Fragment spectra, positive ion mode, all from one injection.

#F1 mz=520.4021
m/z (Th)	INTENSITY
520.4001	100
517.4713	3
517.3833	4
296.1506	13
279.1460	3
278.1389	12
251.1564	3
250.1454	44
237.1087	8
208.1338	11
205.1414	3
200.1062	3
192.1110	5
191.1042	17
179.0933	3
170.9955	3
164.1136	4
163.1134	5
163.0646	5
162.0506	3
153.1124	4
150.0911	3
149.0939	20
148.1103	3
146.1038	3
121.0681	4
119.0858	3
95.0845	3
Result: Not annotated. RT = 450 s

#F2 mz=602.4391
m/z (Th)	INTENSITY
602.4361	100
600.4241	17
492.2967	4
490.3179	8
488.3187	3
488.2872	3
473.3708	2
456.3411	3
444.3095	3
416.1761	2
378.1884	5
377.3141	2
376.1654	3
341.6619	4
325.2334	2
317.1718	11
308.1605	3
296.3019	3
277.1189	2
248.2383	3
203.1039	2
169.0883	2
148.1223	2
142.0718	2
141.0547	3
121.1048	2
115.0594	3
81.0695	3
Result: Best ion formula, uncertain: C34H61NNaO6+. RT = 453 s

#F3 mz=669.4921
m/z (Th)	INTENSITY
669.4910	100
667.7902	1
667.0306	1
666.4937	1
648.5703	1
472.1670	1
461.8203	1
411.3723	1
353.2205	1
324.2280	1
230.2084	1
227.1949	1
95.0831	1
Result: Best ion formula, uncertain: C36H70NaO9+. This ion alone may not settle the call. RT = 463 s

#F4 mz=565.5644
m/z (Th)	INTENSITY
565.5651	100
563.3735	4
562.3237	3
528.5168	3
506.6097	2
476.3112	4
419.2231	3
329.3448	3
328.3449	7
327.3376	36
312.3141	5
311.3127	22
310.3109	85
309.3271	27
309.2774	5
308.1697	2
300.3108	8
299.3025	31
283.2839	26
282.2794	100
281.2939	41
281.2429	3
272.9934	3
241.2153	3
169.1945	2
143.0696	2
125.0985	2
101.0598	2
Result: Tentatively N-[2-(hexadecanoylamino)ethyl]octadecanamide, CCCCCCCCCCCCCCCCCC(=O)NCCNC(=O)CCCCCCCCCCCCCCC or a related isomer (C36H72N2O2, [M+H]+). (p = 0.63). RT = 463 s.
Annotated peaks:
281.2939 C18H37N2+
282.2794 C18H36NO+
309.2774 C20H37O2+
309.3271 C20H41N2+
310.3109 C20H40NO+
327.3376 C20H43N2O+
565.5651 C36H73N2O2+ precursor
Structure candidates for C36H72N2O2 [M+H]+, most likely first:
N-[2-(hexadecanoylamino)ethyl]octadecanamide, CCCCCCCCCCCCCCCCCC(=O)NCCNC(=O)CCCCCCCCCCCCCCC (0.63)
not listed (0.37)

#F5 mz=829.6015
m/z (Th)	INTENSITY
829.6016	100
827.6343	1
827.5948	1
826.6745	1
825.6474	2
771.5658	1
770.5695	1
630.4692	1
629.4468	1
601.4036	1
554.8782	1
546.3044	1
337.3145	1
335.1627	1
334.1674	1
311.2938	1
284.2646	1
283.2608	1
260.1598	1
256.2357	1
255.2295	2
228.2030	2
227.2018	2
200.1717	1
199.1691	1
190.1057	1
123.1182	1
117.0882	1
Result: Best ion formula, uncertain: C44H86NaO12+. This ion alone may not settle the call. RT = 467 s

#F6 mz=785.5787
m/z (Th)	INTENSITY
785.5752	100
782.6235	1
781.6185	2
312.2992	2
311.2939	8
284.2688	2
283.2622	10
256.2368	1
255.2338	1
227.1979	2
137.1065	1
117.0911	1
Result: Ion C42H82NaO11+, likely [M+Na]+ of C42H82O11; structure open. This ion alone may not settle the call. (p = 0.84). RT = 475 s.
Annotated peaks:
117.0911 C6H13O2+
283.2622 C18H35O2+
311.2939 C20H39O2+
785.5752 C42H82NaO11+ precursor

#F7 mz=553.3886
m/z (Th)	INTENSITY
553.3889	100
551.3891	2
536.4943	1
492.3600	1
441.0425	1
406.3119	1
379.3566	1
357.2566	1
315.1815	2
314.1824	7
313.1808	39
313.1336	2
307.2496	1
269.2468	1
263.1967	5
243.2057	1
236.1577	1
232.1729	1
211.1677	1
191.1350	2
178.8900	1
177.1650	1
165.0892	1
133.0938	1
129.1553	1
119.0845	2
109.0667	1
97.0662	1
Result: Best ion formula, uncertain: C30H58NaO5S+. (p = 0.71). RT = 481 s.
Annotated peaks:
119.0845 C9H11+
263.1967 C15H28NaO2+
553.3889 C30H58NaO5S+ precursor
Structure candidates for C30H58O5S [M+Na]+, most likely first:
Didodecyl 3,3'-sulphinylbispropionate, CCCCCCCCCCCCOC(=O)CC[S+]([O-])CCC(=O)OCCCCCCCCCCCC (0.37)
not listed (0.63)

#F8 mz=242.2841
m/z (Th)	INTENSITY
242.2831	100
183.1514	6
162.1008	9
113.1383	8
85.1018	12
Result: Ion formula C16H36N+; adduct and structure open. RT = 492 s

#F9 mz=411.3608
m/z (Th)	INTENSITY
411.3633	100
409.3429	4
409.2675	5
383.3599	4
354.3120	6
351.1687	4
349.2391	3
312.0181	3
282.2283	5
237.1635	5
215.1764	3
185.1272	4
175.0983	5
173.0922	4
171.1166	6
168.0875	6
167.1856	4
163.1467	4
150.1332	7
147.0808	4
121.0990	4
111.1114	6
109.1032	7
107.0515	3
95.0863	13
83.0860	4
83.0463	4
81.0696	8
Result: No confident match or formula. RT = 493 s

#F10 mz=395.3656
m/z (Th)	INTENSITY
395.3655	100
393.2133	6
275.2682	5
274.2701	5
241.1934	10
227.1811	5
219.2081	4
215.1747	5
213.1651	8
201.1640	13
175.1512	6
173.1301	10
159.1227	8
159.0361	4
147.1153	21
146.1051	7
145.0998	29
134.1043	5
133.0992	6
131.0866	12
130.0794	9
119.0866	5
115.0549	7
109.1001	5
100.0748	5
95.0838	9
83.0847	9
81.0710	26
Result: Ion formula C29H47+; adduct and structure open. A better scan would help confirm this. RT = 496 s

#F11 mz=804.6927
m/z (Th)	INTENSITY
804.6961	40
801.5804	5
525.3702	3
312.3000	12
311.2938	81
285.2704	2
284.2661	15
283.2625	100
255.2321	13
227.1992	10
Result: [M+NH4]+ of C46H90O9; probably CCCCCCCCCCCCCCCCCC(=O)OCCOCCOCCOCCOCCOCCOC(=O)CCCCCCCCCCCCCCC or a near isomer. (p = 0.72). RT = 503 s.
Annotated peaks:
227.1992 C14H27O2+
255.2321 C16H31O2+
283.2625 C18H35O2+
311.2938 C20H39O2+
804.6961 C46H94NO9+ precursor
Structure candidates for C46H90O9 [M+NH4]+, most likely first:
CCCCCCCCCCCCCCCCCC(=O)OCCOCCOCCOCCOCCOCCOC(=O)CCCCCCCCCCCCCCC (0.72)
not listed (0.28)

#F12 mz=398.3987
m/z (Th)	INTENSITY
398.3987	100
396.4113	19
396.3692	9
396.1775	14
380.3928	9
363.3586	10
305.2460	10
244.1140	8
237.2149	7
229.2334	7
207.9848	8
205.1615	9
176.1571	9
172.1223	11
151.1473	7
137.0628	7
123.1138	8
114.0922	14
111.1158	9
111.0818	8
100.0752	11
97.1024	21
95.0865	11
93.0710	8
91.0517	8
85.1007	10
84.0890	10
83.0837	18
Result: Best ion formula, uncertain: C25H52NO2+. RT = 511 s

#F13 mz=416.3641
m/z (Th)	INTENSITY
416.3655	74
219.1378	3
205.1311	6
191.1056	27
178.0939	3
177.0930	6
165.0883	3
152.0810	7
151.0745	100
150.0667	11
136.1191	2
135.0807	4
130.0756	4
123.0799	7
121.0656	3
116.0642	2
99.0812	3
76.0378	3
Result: Candidate ion formulas, none certain: C26H46N3O+ (57% of fragment height). RT = 529 s

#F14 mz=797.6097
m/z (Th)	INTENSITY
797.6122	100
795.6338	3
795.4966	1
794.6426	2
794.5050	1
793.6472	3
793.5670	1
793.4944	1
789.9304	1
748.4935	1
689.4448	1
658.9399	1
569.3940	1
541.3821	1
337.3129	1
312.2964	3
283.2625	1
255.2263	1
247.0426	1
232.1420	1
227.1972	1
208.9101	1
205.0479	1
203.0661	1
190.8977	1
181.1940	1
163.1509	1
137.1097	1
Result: Best ion formula, uncertain: C44H86NaO10+. This ion alone may not settle the call. RT = 542 s

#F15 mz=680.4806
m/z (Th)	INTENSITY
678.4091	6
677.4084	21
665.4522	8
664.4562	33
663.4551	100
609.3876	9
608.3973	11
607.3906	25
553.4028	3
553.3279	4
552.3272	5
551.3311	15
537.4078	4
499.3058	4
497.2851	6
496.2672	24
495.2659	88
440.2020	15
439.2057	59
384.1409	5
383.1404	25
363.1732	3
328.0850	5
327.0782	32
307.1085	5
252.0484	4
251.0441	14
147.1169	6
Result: [M+NH4]+ of C42H63O4P, probably Tris(2,4-di-tert-butylphenyl)phosphate, CC(C)(C)c1ccc(OP(=O)(Oc2ccc(C(C)(C)C)cc2C(C)(C)C)Oc2ccc(C(C)(C)C)cc2C(C)(C)C)c(C(C)(C)C)c1. Class: Organic phosphoric acids and derivatives. (p = 0.74). RT = 557 s.
Annotated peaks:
147.1169 C11H15+
307.1085 C16H20O4P+
383.1404 C22H24O4P+
495.2659 C30H40O4P+ (C12H27N lost)
607.3906 C38H56O4P+ (C4H11N lost)
608.3973 C38H57O4P+•
663.4551 C42H64O4P+ (NH3 lost)
Structure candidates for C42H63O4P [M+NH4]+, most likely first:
Tris(2,4-di-tert-butylphenyl)phosphate, CC(C)(C)c1ccc(OP(=O)(Oc2ccc(C(C)(C)C)cc2C(C)(C)C)Oc2ccc(C(C)(C)C)cc2C(C)(C)C)c(C(C)(C)C)c1 (0.74)
not listed (0.26)

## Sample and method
Organism: Homo sapiens
Instrument: maXis
Preparation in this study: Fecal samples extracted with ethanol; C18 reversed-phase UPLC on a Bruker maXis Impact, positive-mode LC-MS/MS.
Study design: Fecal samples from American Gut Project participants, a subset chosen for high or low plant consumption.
Extract: ethanol
Material: feces
Method: C18 RP-UPLC, Bruker maXis Impact, positive mode
Title: AGP high/low plant consumption subset
MassIVE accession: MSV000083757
